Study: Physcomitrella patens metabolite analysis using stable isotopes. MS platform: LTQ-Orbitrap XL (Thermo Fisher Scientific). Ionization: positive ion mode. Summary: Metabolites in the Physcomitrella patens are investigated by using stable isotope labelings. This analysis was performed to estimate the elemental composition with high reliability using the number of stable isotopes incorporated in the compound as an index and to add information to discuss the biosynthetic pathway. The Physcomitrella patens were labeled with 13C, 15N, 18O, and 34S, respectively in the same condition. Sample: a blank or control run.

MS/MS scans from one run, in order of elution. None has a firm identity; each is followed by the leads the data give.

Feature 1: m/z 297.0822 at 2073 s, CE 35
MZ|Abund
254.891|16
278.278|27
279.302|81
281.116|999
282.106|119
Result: Likely siloxane background ion. This scan alone may not settle the call.

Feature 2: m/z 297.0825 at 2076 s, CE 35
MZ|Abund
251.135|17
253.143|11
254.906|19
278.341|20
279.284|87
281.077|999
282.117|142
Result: Likely siloxane background ion. This scan alone may not settle the call.

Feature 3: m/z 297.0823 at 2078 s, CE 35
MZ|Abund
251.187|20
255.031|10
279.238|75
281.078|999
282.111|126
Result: Likely siloxane background ion. This scan alone may not settle the call.
